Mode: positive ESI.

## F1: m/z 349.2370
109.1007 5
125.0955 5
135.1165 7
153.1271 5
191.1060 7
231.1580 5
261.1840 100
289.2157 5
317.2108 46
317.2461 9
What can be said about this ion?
Mass differences fit CH4O to 317.2108. Fragments: 261.1840 C17H25O2+, 191.1060 C12H15O2+, 153.1271 C10H17O+, 135.1165 C10H15+, 125.0955 C8H13O+, 109.1007 C8H13+. Ion C21H33O4+, likely [M+H]+ of C21H32O4; structure open. Confidence 0.87. Retention time: 636 s.

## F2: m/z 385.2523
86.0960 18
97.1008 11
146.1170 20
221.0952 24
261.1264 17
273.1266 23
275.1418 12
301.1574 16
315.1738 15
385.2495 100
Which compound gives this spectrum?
Low-mass fragments fit 146.1170 C7H16NO2+, 97.1008 C7H13+, 86.0960 C5H12N+. Retention time: 666 s.

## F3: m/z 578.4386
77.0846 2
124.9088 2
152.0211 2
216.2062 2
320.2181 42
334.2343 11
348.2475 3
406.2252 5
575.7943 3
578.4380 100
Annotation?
Main product ions: 334.2343 C18H33NNaO3+, 320.2181 C17H31NNaO3+. Best ion formula, uncertain: C32H61NNaO6+. Confidence 0.68. Retention time: 710 s.

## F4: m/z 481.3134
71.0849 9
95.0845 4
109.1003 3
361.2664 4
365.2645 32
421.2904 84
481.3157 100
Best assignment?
Mass differences fit C2H4O2 to 421.2904. Low-mass fragments fit 71.0849 C5H11+. Ranked ion formulas (unconfirmed): C25H46NaO7+, score 0.26. Retention time: 634 s.

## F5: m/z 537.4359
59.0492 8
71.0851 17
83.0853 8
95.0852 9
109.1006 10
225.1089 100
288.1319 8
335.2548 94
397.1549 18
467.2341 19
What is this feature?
Best ion formula, uncertain: C29H61O8+. A better scan would help confirm this. Retention time: 648 s.

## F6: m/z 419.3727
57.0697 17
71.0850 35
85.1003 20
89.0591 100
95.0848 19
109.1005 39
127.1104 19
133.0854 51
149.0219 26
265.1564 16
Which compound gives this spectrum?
Assigned ions: 127.1104 C8H15O+, 109.1005 C8H13+, 95.0848 C7H11+, 85.1003 C6H13+, 71.0850 C5H11+, 57.0697 C4H9+. Best ion formula, uncertain: C24H51O5+. Confidence 0.70. Retention time: 671 s.
Candidates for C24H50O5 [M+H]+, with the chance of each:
  2-[2-[2-(2-hexadecoxyethoxy)ethoxy]ethoxy]ethanol, CCCCCCCCCCCCCCCCOCCOCCOCCOCCO (39%)
  none of these (61%)

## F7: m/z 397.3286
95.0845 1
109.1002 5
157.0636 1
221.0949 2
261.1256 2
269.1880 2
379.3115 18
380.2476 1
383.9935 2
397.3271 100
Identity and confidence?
Ion formula C22H46NaO4+; adduct and structure open. Another ion of the same compound would help confirm this. Retention time: 672 s.

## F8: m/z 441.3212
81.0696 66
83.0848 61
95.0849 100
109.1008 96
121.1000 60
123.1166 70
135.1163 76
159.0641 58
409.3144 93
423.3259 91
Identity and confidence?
Assigned ions: 135.1163 C10H15+, 123.1166 C9H15+, 109.1008 C8H13+, 95.0849 C7H11+. Best ion formula, uncertain: C25H45O6+. Confidence 0.76. Retention time: 652 s.

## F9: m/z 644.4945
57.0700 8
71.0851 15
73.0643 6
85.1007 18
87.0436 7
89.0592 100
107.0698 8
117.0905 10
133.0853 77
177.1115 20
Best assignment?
Fragments: 177.1115 C8H17O4+, 133.0853 C6H13O3+, 117.0905 C6H13O2+, 89.0592 C4H9O2+, 85.1007 C6H13+, 71.0851 C5H11+. Tentatively CCCCCCCCCCCCOCCOCCOCCOCCOCCOCCOCCOCCOCCOCCO or a related isomer (C32H66O11, [M+NH4]+). Confidence 0.53. Retention time: 664 s.
Candidates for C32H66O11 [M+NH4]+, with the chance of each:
  CCCCCCCCCCCCOCCOCCOCCOCCOCCOCCOCCOCCOCCOCCO (53%)
  none of these (47%)

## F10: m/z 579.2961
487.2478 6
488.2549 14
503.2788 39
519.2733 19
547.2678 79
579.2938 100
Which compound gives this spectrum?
Mass differences fit CH4O to 547.2678, C2H4O2 to 519.2733. Peaks explained: 547.2678 C34H35N4O3+, 519.2733 C33H35N4O2+, 503.2788 C33H35N4O+. Best ion formula, uncertain: C35H39N4O4+. Confidence 0.70. Retention time: 669 s.
Candidates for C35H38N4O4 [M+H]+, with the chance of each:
  C=Cc1c2[nH]c(c1C)C=C1NC(=C3c4[nH]c(c(C)c4C(=O)C3C(=O)OC)C=c3[nH]c(c(C)c3CC)=C2)C(CCC=O)C1C (19%)
  C=Cc1c2[nH]c(c1C)C=C1NC(=C3c4[nH]c(c(C)c4C(=O)C3C(=O)OC)C=c3[nH]c(c(C=O)c3CC)=C2)C(CCC)C1C (13%)
  C=Cc1c(C)c2cc3nc(cc4nc(cc5[nH]c(cc1[nH]2)c(C)c5CC)C(C)=C4CCC(=O)OC)C(CCC(=O)O)=C3C (5%)
  CCc1c(C)c2cc3[nH]c(cc4nc(c5c6nc(cc1[nH]2)C(C)=C6CC5)C(CCC(=O)OC)C4C)c(C)c3C=CC(=O)O (3%)
  none of these (60%)

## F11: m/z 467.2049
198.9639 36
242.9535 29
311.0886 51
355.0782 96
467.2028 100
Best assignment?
Ranked ion formulas (unconfirmed): C21H32N4O6P+, score 0.10. Retention time: 639 s.

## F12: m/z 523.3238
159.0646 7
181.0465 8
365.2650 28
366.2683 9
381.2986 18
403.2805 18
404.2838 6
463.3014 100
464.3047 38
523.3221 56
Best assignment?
Mass differences fit C2H4O2 to 463.3014. Main product ions: 463.3014 C25H44NaO6+, 403.2805 C23H40NaO4+, 381.2986 C23H41O4+, 365.2650 C20H38NaO4+. Tentatively 2,3-diacetyloxypropyl 12-acetyloxyoctadecanoate, CCCCCCC(CCCCCCCCCCC(=O)OCC(COC(C)=O)OC(C)=O)OC(C)=O or a related isomer (C27H48O8, [M+Na]+). Confidence 0.52. Retention time: 649 s.
Candidates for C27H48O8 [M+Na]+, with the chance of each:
  2,3-diacetyloxypropyl 12-acetyloxyoctadecanoate, CCCCCCC(CCCCCCCCCCC(=O)OCC(COC(C)=O)OC(C)=O)OC(C)=O (37%)
  1,3-diacetyloxypropan-2-yl 12-acetyloxyoctadecanoate, CCCCCCC(CCCCCCCCCCC(=O)OC(COC(C)=O)COC(C)=O)OC(C)=O (7%)
  CCCCCCCC(CCCCCCCCCC(=O)OCC(COC(C)=O)OC(C)=O)OC(C)=O (6%)
  2,3-diacetyloxypropyl 3-acetyloxyoctadecanoate, CCCCCCCCCCCCCCCC(CC(=O)OCC(COC(C)=O)OC(C)=O)OC(C)=O (3%)
  none of these (47%)

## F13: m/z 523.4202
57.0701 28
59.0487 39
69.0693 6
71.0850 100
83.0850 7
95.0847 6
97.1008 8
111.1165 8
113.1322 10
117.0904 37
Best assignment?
Fragments: 71.0850 C5H11+, 59.0487 C3H7O+. Best ion formula, uncertain: C28H59O8+. Confidence 0.73. Retention time: 632 s.

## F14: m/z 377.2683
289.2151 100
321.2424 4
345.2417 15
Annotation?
Mass differences fit CH4O to 345.2417. Fragments: 345.2417 C22H33O3+, 289.2151 C19H29O2+. Ion C23H37O4+, likely [M+H]+ of C23H36O4; structure open. Confidence 0.85. Retention time: 657 s.

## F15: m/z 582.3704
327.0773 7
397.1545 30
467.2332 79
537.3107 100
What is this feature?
Mass differences fit C2H7N to 537.3107. Ranked ion formulas (unconfirmed): C35H53NO4P+, score 0.31. Retention time: 701 s.

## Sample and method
Source given for the study: environmental samples
Mass spectrometer: LTQ Orbitrap Elite
Site: Imperial Beach
Material: seawater or river water
Extract: PPL solid-phase extraction
Latitude and longitude as deposited: 32.58 N, 117.13 W
Method: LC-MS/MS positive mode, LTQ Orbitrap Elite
Setting: surf zone
Study: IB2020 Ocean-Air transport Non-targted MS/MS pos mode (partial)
